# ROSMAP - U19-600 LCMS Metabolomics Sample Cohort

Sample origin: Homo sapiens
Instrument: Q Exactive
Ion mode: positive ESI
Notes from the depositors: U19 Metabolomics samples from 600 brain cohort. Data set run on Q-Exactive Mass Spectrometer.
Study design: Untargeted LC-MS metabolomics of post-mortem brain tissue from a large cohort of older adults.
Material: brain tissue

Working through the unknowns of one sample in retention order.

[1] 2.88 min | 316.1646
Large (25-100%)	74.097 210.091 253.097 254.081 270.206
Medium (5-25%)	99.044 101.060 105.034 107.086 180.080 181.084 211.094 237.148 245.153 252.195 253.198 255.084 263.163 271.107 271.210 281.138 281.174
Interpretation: Fragments with one fitting formula: 107.086 C8H11+, 101.060 C5H9O2+, 99.044 C5H7O2+, 74.097 C4H12N+.

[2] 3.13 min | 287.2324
Large (25-100%)	99.044 [C5H7O2+] 184.169 [C11H22NO+ (*CCCNC(=O)CCCCCCC)]
Medium (5-25%)	90.977 123.081 [C8H11O+] 127.112 [C8H15O+ (*C(=O)CCCCCCC)] 185.173 220.934 271.117
Small (0-5%)	57.071 71.050 74.097 [C4H12N+] 85.029 [C4H5O2+] 93.070 95.050 97.065 125.060 [C7H9O2+] 127.075 133.101 217.122 235.133 251.128 270.141
Interpretation: Likely carboxymethyl-dimethyl-[3-(octanoylamino)propyl]azanium, CCCCCCCC(=O)NCCC[N+](C)(C)CC(=O)[O-] (C15H30N2O3, [M+H]+). Class: Carboxylic acids and derivatives.
Candidates for C15H30N2O3 [M+H]+, with the chance of each: carboxymethyl-dimethyl-[3-(octanoylamino)propyl]azanium, CCCCCCCC(=O)NCCC[N+](C)(C)CC(=O)[O-] 72% | other 28%

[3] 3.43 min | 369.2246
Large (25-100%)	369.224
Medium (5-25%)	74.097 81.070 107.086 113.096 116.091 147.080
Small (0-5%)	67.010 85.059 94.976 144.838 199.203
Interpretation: Tentative composition C18H34NaO6+. Another ion of the same compound would help confirm this.

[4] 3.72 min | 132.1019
Large (25-100%)	86.097 [C5H12N+]
Medium (5-25%)	72.081 [C4H10N+] 72.938 79.019 87.100 88.005 88.022 89.002 90.055 [C3H8NO2+] 97.010 98.008 105.070 113.964 115.964 122.019 132.102 [precursor]
Small (0-5%)	60.045 69.071 88.076 91.055 99.004 117.960
Interpretation: Tentatively Leucine, CC(C)CC(N)C(=O)O or a related isomer (C6H13NO2, [M+H]+). Class: Carboxylic acids and derivatives.
Candidates for C6H13NO2 [M+H]+, with the chance of each: Leucine, CC(C)CC(N)C(=O)O 66% | Isoleucine, CCC(C)C(N)C(=O)O 8% | other 26%

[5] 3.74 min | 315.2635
Large (25-100%)	212.201 [C13H26NO+]
Medium (5-25%)	81.070 [C6H9+] 85.029 [C4H5O2+] 92.043 93.070 [C7H9+] 95.086 [C7H11+] 111.081 [C7H11O+] 111.895 121.102 [C9H13+] 123.081 [C8H11O+] 149.059 [C9H9O2+] 172.807 213.204 217.157 225.000 234.822 301.375
Small (0-5%)	96.898
Interpretation: [M+H]+ of C17H34N2O3; best candidate, uncertain: 2-[3-(decanoylamino)propyl-dimethylazaniumyl]acetate, CCCCCCCCCC(=O)NCCC[N+](C)(C)CC(=O)[O-].
Candidates for C17H34N2O3 [M+H]+, with the chance of each: 2-[3-(decanoylamino)propyl-dimethylazaniumyl]acetate, CCCCCCCCCC(=O)NCCC[N+](C)(C)CC(=O)[O-] 62% | other 38%

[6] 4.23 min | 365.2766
Large (25-100%)	126.052 [C4H9NNaO2+] 240.232 [C15H30NO+] 262.214 [C15H29NNaO+] 307.271 365.277 [precursor]
Medium (5-25%)	180.989 241.235 263.217 308.275
Small (0-5%)	80.948 85.065 90.977 91.887 127.056 134.984 152.995 162.979 183.174 210.798 226.223 229.206 237.051
Interpretation: The ion is C19H38N2NaO3+. Class: Carboxylic acids and derivatives.

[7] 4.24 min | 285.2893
Large (25-100%)	240.232 [C15H30NO+] 285.289 [precursor]
Medium (5-25%)	95.086 [C7H11+] 241.235
Small (0-5%)	57.071 80.948 81.070 [C6H9+] 82.945 86.097 90.977 109.101 164.920 164.930 223.169 240.195
Interpretation: [M+H]+ of C17H36N2O; probably N-[3-(Dimethylamino)propyl]dodecanamide, CCCCCCCCCCCC(=O)NCCCN(C)C or a near isomer. Class: Fatty Acyls.
Candidates for C17H36N2O [M+H]+, with the chance of each: N-[3-(Dimethylamino)propyl]dodecanamide, CCCCCCCCCCCC(=O)NCCCN(C)C 87% | other 13%

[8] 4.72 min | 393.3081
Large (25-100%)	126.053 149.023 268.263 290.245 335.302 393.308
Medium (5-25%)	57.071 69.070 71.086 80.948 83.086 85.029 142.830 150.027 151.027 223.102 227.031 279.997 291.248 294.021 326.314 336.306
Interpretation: The ion is C21H42N2NaO3+. Another ion of the same compound would help confirm this.

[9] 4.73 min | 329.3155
Large (25-100%)	268.263 [C17H34NO+]
Medium (5-25%)	81.070 [C6H9+] 95.086 [C7H11+] 109.101 [C8H13+] 269.267 329.316 [precursor]
Small (0-5%)	57.071 [C4H9+] 67.055 69.070 [C5H9+] 74.097 [C4H12N+] 80.948 83.086 [C6H11+] 90.977 98.984 111.117 119.086 121.101 133.101 155.107 [C9H15O2+] 193.195 277.216 313.219
Interpretation: Tentatively N,N-dimethyl-3-(tetradecanoylamino)propan-1-amine oxide, CCCCCCCCCCCCCC(=O)NCCC[N+](C)(C)[O-] or a related isomer (C19H40N2O2, [M+H]+). Class: Fatty Acyls.
Candidates for C19H40N2O2 [M+H]+, with the chance of each: N,N-dimethyl-3-(tetradecanoylamino)propan-1-amine oxide, CCCCCCCCCCCCCC(=O)NCCC[N+](C)(C)[O-] 68% | other 32%

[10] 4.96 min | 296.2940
Large (25-100%)	57.071 [C4H9+] 67.055 [C5H7+] 69.070 [C5H9+] 71.086 [C5H11+] 81.070 [C6H9+] 83.086 [C6H11+] 95.086 [C7H11+] 97.102 [C7H13+] 109.101 [C8H13+] 127.112 [C8H15O+] 135.117 [C10H15+] 254.284 [C17H36N+] 279.231 296.294 [precursor]
Medium (5-25%)	55.055 [C4H7+] 60.045 [C2H6NO+] 80.948 82.945 90.977 93.070 [C7H9+] 107.086 [C8H11+] 121.101 [C9H13+]
Interpretation: Tentative composition C19H38NO+.

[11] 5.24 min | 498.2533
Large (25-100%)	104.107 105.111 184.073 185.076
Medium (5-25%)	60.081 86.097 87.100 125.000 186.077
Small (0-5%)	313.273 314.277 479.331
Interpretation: Fragments with one fitting formula: 104.107 C5H14NO+, 86.097 C5H12N+.

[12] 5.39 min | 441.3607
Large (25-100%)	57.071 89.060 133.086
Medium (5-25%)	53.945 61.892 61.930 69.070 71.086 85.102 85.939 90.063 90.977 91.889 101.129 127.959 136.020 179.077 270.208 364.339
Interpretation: Tentative composition C22H50NO7+. What was isolated is the M+1 isotope of that ion.

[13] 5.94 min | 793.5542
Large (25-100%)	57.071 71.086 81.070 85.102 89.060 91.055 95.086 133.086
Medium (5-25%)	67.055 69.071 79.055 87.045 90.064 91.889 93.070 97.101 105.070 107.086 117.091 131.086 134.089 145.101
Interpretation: Fragments with one fitting formula: 145.101 C11H13+, 133.086 C6H13O3+, 131.086 C10H11+, 117.091 C6H13O2+, 107.086 C8H11+, 105.070 C8H9+, 97.101 C7H13+, 95.086 C7H11+, 93.070 C7H9+, 91.055 C7H7+, 89.060 C4H9O2+, 87.045 C4H7O2+, 85.102 C6H13+, 81.070 C6H9+, 79.055 C6H7+.

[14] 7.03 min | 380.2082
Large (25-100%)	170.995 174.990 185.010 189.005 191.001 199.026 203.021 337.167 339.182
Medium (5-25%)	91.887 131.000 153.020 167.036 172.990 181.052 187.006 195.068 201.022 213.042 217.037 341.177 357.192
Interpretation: Reads as metal adduct ion.

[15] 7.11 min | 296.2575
Large (25-100%)	55.055 [C4H7+] 57.071 [C4H9+] 60.045 [C2H6NO+] 67.055 [C5H7+] 69.070 [C5H9+] 71.086 [C5H11+] 80.948 81.070 [C6H9+] 83.086 [C6H11+] 90.977 91.888 95.086 [C7H11+] 97.101 [C7H13+] 109.101 [C8H13+] 111.117 [C8H15+] 127.112 [C8H15O+] 141.127 [C9H17O+] 183.138 [C11H19O2+] 254.284 256.263 279.231 [C18H31O2+] 296.259 [precursor]
Interpretation: The ion is C18H34NO2+. A better scan would help confirm this.
